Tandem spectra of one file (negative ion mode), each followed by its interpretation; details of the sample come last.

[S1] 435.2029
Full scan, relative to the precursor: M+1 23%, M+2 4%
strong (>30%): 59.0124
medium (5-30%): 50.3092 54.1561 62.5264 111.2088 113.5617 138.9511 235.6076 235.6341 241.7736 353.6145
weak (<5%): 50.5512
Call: Tentative composition C23H31O8-. A better scan would help confirm this. It comes off at 260 s.

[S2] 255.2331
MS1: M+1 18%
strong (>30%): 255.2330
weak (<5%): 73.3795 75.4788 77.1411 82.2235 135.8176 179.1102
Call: Composition C16H31O2-; not identified further. A better scan would help confirm this. It comes off at 300 s.

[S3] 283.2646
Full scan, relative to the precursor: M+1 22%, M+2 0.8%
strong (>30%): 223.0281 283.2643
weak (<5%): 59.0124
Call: Tentative composition C18H35O2-. Much of the strong signal is not assigned to this ion. It comes off at 289 s.

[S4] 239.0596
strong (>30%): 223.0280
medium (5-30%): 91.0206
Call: Tentative formulas, best first: C11H12ClN2O2- 0.62. The first would be C11H13ClN2O2 as [M-H]-. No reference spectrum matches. It comes off at 293 s.

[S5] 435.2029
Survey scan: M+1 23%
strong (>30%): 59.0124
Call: Composition C23H31O8-; not identified further. A better scan would help confirm this. It comes off at 268 s.

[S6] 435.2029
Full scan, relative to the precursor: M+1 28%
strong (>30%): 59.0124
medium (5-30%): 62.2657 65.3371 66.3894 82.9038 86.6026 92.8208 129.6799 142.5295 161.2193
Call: Tentative composition C23H31O8-. A better scan would help confirm this. It comes off at 252 s.

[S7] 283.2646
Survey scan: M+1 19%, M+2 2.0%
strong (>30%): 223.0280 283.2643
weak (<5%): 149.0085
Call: Tentative composition C18H35O2-. Much of the strong signal is not assigned to this ion. It comes off at 265 s.

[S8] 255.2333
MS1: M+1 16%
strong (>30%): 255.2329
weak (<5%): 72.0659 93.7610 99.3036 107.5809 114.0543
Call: Tentative composition C16H31O2-. A better scan would help confirm this. It comes off at 283 s.

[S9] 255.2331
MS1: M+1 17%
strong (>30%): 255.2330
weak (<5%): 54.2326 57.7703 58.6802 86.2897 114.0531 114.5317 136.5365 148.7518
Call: Tentative composition C16H31O2-. A better scan would help confirm this. It comes off at 233 s.

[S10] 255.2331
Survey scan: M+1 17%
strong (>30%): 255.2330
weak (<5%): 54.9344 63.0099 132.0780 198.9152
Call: Composition C16H31O2-; not identified further. It comes off at 266 s.

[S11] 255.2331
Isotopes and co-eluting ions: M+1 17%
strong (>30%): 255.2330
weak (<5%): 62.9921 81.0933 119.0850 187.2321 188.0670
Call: Tentative composition C16H31O2-. It comes off at 291 s.

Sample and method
Source: Homo sapiens
Acquired on: Thermo Scientific Q Exactive Orbitrap
Preparation in this study: 40 µL CSF extracted with cold MeOH:MeCN:H2O (5:3:2), shaken, centrifuged; supernatant analysed by UHPLC-MS on Q Exactive or Exploris 120, positive and negative modes, metabolomics, lipidomics and oxylipin panels.
Treatment: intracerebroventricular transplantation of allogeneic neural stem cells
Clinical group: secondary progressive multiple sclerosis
Method: lipidomics negative mode
Time: 1 month after transplantation
Material: cerebrospinal fluid
Dataset: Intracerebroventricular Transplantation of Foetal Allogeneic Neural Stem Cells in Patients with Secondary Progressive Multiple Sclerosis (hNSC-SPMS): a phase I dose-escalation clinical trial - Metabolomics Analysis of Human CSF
